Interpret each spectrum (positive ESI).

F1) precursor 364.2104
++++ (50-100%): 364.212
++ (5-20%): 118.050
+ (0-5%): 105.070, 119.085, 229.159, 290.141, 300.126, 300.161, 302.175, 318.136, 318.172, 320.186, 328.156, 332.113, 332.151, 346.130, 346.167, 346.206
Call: Fragments with one fitting formula: 119.085 C9H11+, 118.050 C4H8NO3+, 105.070 C8H9+. No confident formula. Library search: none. Retention time: 5.7 min.

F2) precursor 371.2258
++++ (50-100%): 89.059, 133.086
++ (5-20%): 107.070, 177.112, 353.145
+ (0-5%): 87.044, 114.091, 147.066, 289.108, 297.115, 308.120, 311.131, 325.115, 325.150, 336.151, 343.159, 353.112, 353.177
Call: [M+H]+ of C16H34O9, probably Octaethylene glycol, OCCOCCOCCOCCOCCOCCOCCOCCO. Retention time: 5.1 min.
Possible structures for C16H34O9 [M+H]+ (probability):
  Octaethylene glycol, OCCOCCOCCOCCOCCOCCOCCOCCO (0.90)
  none of these (0.10)
Assigned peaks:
  m/z 89.059 C4H9O2+
  m/z 107.070 C4H11O3+
  m/z 133.086 C6H13O3+
  m/z 177.112 C8H17O4+

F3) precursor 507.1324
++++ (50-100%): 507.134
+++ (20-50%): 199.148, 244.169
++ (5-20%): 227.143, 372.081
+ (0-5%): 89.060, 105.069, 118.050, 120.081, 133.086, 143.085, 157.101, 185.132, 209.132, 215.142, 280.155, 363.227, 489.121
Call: Fragments with one fitting formula: 157.101 C12H13+, 143.085 C11H11+, 133.086 C6H13O3+, 118.050 C4H8NO3+, 89.060 C4H9O2+. No confident formula. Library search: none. Retention time: 5.4 min.

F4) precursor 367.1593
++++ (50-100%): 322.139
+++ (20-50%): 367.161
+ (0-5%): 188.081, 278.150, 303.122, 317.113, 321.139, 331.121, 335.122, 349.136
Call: Best ion formula, uncertain: C16H23N4O6+. Retention time: 5.4 min.
Assigned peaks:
  m/z 322.139 C15H20N3O5+
  m/z 367.161 precursor

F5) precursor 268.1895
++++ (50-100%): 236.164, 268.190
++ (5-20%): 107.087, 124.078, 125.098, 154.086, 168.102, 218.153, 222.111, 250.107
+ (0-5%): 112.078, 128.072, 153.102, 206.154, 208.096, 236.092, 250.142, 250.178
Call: Best ion formula, uncertain: C15H26NO3+. The call may need more than this one scan. Retention time: 5.7 min.
Assigned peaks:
  m/z 154.086 C8H12NO2+
  m/z 168.102 C9H14NO2+
  m/z 218.153 C14H20NO+
  m/z 236.164 C14H22NO2+
  m/z 268.190 precursor

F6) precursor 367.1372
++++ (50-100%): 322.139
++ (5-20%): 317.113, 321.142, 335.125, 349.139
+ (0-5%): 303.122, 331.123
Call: Best ion formula, uncertain: C18H23O8+. A better scan would help confirm this. Retention time: 5.3 min.

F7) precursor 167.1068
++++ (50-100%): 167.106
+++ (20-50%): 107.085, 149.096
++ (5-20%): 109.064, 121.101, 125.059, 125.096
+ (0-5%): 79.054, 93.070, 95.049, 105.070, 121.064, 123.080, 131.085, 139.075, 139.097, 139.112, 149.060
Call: Mass differences fit H2O to 149.096, C2H2O to 125.096, CH2O2 to 121.101, C2H4O2 to 107.085. Fragments with one fitting formula: 149.096 C10H13O+, 139.112 C9H15O+, 139.075 C8H11O2+, 125.096 C8H13O+, 125.059 C7H9O2+, 123.080 C8H11O+, 121.101 C9H13+, 121.064 C8H9O+, 109.064 C7H9O+, 107.085 C8H11+, 105.070 C8H9+, 95.049 C6H7O+, 93.070 C7H9+, 79.054 C6H7+. No confident formula. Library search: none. Retention time: 5.3 min.

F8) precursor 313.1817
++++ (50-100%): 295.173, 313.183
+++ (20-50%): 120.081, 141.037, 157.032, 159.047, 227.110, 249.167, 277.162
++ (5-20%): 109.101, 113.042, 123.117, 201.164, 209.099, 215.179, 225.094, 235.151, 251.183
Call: Mass differences fit H2O to 295.173, 2 H2O to 277.162, CH2O2 + H2O to 249.167. Fragments with one fitting formula: 123.117 C9H15+, 109.101 C8H13+. No confident formula. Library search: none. Retention time: 4.9 min.

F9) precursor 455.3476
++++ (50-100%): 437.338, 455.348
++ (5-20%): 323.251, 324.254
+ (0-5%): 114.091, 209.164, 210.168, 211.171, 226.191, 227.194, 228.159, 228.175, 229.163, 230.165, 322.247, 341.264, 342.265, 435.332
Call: Best ion formula, uncertain: C24H45N4O4+. What was isolated is the M+2 isotope of that ion. Retention time: 5.8 min.

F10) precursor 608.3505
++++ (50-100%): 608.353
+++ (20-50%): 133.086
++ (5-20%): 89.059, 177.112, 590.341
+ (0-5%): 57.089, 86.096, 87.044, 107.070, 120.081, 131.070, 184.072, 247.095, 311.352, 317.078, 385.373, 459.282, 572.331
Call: Mass differences fit H2O to 590.341. Tentative formulas, best first: C27H56NNaO10P+ 0.69; C31H50N3O9+ 0.14. The first would be C27H56NO10P as [M+Na]+. Assuming C27H56NNaO10P+: fragment formulas: 590.341 C27H54NNaO9P+, 459.282 C22H45NaO6P+, 177.112 C8H17O4+, 133.086 C6H13O3+, 107.070 C4H11O3+, 89.059 C4H9O2+, 87.044 C4H7O2+, 86.096 C5H12N+. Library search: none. Retention time: 5.4 min.

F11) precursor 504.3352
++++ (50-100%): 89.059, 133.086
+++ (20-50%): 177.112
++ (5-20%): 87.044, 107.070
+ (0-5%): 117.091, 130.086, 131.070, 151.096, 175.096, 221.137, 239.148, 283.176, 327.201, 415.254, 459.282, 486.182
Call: Tentatively CCOCCOCCOCCOCCOCCOCCOCCOCCOCCOCCO (C22H46O11, [M+NH4]+). Retention time: 5.2 min.
Possible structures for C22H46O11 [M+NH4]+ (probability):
  CCOCCOCCOCCOCCOCCOCCOCCOCCOCCOCCO (0.64)
  OCCOCCOCCOCCOCCCCOCCOCCOCCOCCOCCO (0.03)
  none of these (0.33)
Assigned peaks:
  m/z 87.044 C4H7O2+
  m/z 89.059 C4H9O2+
  m/z 107.070 C4H11O3+
  m/z 133.086 C6H13O3+
  m/z 177.112 C8H17O4+

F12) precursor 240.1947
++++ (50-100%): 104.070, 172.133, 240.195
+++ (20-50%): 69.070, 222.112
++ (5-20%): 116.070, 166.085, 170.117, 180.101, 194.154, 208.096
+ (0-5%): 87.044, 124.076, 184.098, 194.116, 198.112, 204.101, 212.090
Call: Likely formula C14H25NO2 ([M+H]+, ion C14H26NO2+). Retention time: 5.3 min.
Possible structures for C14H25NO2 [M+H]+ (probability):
  CC(C)=CCN(CC=C(C)C)CCCC(=O)O (in silico) (0.11)
  none of these (0.89)
Assigned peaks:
  m/z 69.070 C5H9+
  m/z 87.044 C4H7O2+
  m/z 104.070 C4H10NO2+
  m/z 116.070 C5H10NO2+
  m/z 124.076 C7H10NO+
  m/z 170.117 C9H16NO2+
  m/z 172.133 C9H18NO2+
  m/z 194.154 C12H20NO+
  m/z 240.195 precursor

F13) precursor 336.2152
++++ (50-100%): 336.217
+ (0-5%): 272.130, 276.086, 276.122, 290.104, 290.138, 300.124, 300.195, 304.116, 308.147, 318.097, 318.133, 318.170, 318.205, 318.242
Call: Probably not a sample metabolite as such: calcium adduct ion, CaC13H34N3O4+. Retention time: 5.2 min.

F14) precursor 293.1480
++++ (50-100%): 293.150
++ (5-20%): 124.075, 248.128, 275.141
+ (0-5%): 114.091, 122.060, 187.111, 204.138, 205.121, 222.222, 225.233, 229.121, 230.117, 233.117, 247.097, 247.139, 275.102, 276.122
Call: Likely formula C15H20N2O4 ([M+H]+, ion C15H21N2O4+). Retention time: 5.0 min.
Assigned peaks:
  m/z 114.091 C6H12NO+
  m/z 122.060 C7H8NO+
  m/z 124.075 C7H10NO+
  m/z 187.111 C13H15O+
  m/z 204.138 C13H18NO+
  m/z 205.121 C13H17O2+
  m/z 230.117 C14H16NO2+
  m/z 233.117 C14H17O3+
  m/z 248.128 C14H18NO3+
  m/z 276.122 C15H18NO4+
  m/z 293.150 precursor

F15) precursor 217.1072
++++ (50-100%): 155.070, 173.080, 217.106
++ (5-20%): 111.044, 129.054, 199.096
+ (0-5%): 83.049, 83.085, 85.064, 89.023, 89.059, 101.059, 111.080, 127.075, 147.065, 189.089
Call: Mass differences fit H2O to 199.096. Fragments with one fitting formula: 173.080 C8H13O4+, 155.070 C8H11O3+, 129.054 C6H9O3+, 111.044 C6H7O2+, 101.059 C5H9O2+, 89.059 C4H9O2+. No confident formula. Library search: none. Retention time: 5.5 min.

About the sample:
Source given for the study: environmental samples
Instrument: LTQ Orbitrap Elite
Study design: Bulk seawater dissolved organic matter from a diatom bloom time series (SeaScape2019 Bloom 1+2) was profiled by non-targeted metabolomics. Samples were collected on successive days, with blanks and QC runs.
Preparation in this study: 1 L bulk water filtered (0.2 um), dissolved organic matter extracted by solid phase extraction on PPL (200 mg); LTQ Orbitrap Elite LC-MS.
Extract: solid phase extraction, PPL 200 mg
Material: bulk seawater dissolved organic matter
Data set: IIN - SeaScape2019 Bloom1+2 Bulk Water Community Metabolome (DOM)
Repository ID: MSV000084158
